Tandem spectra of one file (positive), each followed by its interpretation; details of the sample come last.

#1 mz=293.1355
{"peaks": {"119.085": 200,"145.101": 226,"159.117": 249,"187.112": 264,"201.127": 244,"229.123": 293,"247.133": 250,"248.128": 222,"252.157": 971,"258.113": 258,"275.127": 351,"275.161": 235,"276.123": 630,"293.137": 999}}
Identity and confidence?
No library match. No confident formula. Fragments with one fitting formula: 119.085 C9H11+. Eluted at 376 s.

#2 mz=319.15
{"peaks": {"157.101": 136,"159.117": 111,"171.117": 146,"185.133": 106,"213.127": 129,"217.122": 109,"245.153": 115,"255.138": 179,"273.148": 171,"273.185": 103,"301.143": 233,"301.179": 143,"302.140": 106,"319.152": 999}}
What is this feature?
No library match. No confident formula. Fragments with one fitting formula: 159.117 C12H15+, 157.101 C12H13+. Eluted at 377 s.

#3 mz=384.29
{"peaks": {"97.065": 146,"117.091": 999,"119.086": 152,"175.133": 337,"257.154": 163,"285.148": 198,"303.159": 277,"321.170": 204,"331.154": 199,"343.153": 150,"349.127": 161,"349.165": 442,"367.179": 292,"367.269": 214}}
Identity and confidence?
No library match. No confident formula. Fragments with one fitting formula: 119.086 C9H11+. Eluted at 377 s.

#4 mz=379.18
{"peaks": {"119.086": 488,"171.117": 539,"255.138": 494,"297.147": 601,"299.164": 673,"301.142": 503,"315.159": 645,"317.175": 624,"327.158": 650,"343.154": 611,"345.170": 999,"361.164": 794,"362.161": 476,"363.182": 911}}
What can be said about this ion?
Reads as calcium adduct ion (CaC16H34NO4Cl+). (p = 0.66). Eluted at 378 s.

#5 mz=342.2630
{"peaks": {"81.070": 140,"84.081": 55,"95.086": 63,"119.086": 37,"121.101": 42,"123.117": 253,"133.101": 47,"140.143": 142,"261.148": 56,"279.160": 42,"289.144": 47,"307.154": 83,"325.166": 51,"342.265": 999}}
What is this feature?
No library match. No confident formula. Fragments with one fitting formula: 140.143 C9H18N+, 133.101 C10H13+, 123.117 C9H15+, 121.101 C9H13+, 119.086 C9H11+, 95.086 C7H11+, 84.081 C5H10N+, 81.070 C6H9+. Often a marker: 84.081 (lysine or pipecolate immonium); isomers are possible. Eluted at 379 s.

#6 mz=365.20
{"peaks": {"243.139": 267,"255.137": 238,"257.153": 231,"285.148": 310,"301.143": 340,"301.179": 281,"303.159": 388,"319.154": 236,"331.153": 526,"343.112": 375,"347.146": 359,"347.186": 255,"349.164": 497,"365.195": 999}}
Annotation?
Reads as calcium adduct ion (CaC16H36NO3Cl+). (p = 0.51). Eluted at 381 s.

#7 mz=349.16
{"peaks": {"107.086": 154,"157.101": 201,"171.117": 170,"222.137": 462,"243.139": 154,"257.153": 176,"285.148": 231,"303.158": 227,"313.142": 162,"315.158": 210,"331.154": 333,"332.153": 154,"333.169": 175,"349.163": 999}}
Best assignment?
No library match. No confident formula. Fragments with one fitting formula: 171.117 C13H15+, 157.101 C12H13+, 107.086 C8H11+. Eluted at 383 s.

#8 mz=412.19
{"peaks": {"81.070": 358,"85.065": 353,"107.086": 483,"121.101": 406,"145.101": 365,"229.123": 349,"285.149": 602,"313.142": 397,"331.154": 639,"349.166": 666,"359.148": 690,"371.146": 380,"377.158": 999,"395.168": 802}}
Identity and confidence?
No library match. No confident formula. Fragments with one fitting formula: 145.101 C11H13+, 121.101 C9H13+, 107.086 C8H11+, 81.070 C6H9+. Eluted at 383 s.

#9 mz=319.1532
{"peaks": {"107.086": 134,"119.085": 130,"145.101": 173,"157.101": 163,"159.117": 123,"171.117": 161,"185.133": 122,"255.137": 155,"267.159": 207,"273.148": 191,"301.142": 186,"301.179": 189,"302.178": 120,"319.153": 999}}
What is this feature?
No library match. No confident formula. Fragments with one fitting formula: 171.117 C13H15+, 159.117 C12H15+, 157.101 C12H13+, 145.101 C11H13+, 119.085 C9H11+, 107.086 C8H11+. Eluted at 385 s.

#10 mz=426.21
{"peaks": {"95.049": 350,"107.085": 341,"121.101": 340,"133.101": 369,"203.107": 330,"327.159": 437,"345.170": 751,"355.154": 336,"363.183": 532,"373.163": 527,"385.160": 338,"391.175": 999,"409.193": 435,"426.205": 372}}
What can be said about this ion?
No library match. No confident formula. Fragments with one fitting formula: 133.101 C10H13+, 121.101 C9H13+, 107.085 C8H11+. Eluted at 386 s.

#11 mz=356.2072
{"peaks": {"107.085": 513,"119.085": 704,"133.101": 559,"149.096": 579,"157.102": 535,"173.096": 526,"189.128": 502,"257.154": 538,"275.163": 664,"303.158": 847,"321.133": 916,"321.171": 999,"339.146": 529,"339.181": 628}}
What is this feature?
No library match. No confident formula. Fragments with one fitting formula: 157.102 C12H13+, 133.101 C10H13+, 119.085 C9H11+, 107.085 C8H11+. Eluted at 386 s.

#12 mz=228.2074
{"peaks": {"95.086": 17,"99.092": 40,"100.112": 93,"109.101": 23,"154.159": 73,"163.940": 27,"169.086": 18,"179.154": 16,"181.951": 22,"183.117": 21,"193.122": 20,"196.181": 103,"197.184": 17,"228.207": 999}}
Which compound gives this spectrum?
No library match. No confident formula. Fragments with one fitting formula: 154.159 C10H20N+, 109.101 C8H13+, 100.112 C6H14N+, 99.092 C5H11N2+, 95.086 C7H11+. Eluted at 389 s.

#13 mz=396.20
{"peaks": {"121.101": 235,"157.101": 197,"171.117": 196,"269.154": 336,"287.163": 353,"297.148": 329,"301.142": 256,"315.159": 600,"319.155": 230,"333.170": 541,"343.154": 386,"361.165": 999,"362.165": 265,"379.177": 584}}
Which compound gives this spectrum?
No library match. No confident formula. Fragments with one fitting formula: 171.117 C13H15+, 157.101 C12H13+, 121.101 C9H13+. Eluted at 389 s.

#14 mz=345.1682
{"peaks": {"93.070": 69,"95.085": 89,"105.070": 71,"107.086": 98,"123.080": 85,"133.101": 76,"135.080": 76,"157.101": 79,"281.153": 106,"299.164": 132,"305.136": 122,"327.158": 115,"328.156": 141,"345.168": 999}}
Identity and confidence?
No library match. No confident formula. Fragments with one fitting formula: 157.101 C12H13+, 133.101 C10H13+, 107.086 C8H11+, 105.070 C8H9+, 95.085 C7H11+, 93.070 C7H9+. Eluted at 390 s.

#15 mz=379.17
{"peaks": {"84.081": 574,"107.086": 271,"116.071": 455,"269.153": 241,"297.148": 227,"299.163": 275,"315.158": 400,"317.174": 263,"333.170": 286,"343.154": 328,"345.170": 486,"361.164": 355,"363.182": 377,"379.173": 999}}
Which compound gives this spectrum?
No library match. No confident formula. Fragments with one fitting formula: 116.071 C5H10NO2+, 107.086 C8H11+, 84.081 C5H10N+. Often a marker: 84.081 (lysine or pipecolate immonium); isomers are possible. Eluted at 390 s.

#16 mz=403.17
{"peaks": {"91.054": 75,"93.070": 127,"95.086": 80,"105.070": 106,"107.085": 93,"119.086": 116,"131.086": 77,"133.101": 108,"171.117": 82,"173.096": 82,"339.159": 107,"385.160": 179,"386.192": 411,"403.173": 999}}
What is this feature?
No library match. No confident formula. Fragments with one fitting formula: 171.117 C13H15+, 133.101 C10H13+, 131.086 C10H11+, 119.086 C9H11+, 107.085 C8H11+, 105.070 C8H9+, 95.086 C7H11+, 93.070 C7H9+, 91.054 C7H7+. Often a marker: 91.054 (benzyl or tropylium); isomers are possible. Eluted at 391 s.

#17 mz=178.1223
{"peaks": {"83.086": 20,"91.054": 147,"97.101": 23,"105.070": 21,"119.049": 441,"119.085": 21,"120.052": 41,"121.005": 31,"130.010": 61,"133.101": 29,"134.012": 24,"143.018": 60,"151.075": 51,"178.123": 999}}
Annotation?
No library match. No confident formula. Fragments with one fitting formula: 133.101 C10H13+, 97.101 C7H13+, 91.054 C7H7+. Often a marker: 91.054 (benzyl or tropylium); isomers are possible. Eluted at 391 s.

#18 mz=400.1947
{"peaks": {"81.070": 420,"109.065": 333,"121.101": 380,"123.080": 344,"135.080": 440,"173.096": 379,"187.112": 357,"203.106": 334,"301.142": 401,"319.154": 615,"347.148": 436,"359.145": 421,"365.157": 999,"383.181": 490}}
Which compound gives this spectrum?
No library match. No confident formula. Fragments with one fitting formula: 121.101 C9H13+, 81.070 C6H9+. Eluted at 393 s.

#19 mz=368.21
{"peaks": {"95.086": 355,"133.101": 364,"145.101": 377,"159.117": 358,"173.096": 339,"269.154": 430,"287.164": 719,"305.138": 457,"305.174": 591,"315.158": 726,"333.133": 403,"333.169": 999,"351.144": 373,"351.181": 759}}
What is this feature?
Reads as calcium adduct ion (CaC18H34NO4+). (p = 0.53). Eluted at 394 s.

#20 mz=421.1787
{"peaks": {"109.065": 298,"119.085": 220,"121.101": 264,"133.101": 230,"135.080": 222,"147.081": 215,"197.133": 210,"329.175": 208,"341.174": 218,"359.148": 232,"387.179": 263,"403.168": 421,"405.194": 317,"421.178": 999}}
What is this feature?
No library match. No confident formula. Fragments with one fitting formula: 133.101 C10H13+, 121.101 C9H13+, 119.085 C9H11+. Eluted at 394 s.

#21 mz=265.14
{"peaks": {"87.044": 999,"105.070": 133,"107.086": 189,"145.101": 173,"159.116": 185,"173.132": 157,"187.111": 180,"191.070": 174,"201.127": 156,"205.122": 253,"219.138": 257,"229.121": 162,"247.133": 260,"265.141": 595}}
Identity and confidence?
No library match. No confident formula. Fragments with one fitting formula: 107.086 C8H11+, 87.044 C4H7O2+. Eluted at 394 s.

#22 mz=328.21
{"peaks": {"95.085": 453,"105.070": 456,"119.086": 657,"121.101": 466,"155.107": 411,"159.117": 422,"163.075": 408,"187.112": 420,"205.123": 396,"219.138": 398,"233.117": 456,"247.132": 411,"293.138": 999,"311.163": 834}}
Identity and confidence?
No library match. No confident formula. Fragments with one fitting formula: 159.117 C12H15+, 121.101 C9H13+, 119.086 C9H11+, 105.070 C8H9+, 95.085 C7H11+. Eluted at 395 s.

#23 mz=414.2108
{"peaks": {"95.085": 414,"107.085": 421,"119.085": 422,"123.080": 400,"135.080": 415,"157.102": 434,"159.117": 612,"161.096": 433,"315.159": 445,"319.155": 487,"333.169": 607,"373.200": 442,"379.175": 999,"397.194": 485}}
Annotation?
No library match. No confident formula. Fragments with one fitting formula: 159.117 C12H15+, 157.102 C12H13+, 119.085 C9H11+, 107.085 C8H11+, 95.085 C7H11+. Eluted at 395 s.

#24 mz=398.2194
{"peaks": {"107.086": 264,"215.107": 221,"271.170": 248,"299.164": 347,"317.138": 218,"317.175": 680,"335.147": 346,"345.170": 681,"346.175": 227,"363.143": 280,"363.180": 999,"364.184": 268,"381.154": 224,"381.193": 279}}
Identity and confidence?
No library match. No confident formula. Fragments with one fitting formula: 107.086 C8H11+. Eluted at 396 s.

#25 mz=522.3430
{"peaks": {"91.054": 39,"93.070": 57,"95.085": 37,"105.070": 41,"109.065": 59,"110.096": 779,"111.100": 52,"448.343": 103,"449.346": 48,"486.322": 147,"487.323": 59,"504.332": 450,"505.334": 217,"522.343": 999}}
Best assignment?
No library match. No confident formula. Fragments with one fitting formula: 110.096 C7H12N+, 105.070 C8H9+, 93.070 C7H9+, 91.054 C7H7+. Eluted at 398 s.

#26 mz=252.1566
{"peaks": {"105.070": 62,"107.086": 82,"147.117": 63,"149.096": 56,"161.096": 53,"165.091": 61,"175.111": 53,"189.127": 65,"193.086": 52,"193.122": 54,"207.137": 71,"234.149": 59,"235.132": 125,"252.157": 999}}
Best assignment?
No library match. No confident formula. Eluted at 398 s.

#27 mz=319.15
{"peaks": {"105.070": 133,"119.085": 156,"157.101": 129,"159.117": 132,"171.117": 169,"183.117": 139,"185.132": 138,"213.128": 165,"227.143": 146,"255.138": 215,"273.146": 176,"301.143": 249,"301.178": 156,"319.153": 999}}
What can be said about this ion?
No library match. No confident formula. Fragments with one fitting formula: 171.117 C13H15+, 159.117 C12H15+, 157.101 C12H13+, 119.085 C9H11+, 105.070 C8H9+. Eluted at 398 s.

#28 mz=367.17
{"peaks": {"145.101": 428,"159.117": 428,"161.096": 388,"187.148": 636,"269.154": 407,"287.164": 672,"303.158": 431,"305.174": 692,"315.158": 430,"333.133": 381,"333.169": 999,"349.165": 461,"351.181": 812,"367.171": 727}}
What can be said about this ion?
Reads as calcium adduct ion (CaC14H33NO5S+). (p = 0.53). Eluted at 400 s.

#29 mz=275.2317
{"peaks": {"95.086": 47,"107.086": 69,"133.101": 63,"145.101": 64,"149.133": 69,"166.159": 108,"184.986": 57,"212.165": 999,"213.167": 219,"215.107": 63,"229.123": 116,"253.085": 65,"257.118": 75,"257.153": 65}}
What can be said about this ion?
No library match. No confident formula. Eluted at 401 s.

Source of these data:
Source given for the study: environmental samples
Instrument: Q Exactive
Preparation in this study: Seawater extracted on PPL solid-phase cartridges, eluted with methanol; LC-MS/MS in positive mode on a Q Exactive.
Method: positive mode
Material: seawater dissolved organic matter
Extract: PPL solid-phase extraction
Data set: Marine DOM Hawaii K-Bay Survey
MassIVE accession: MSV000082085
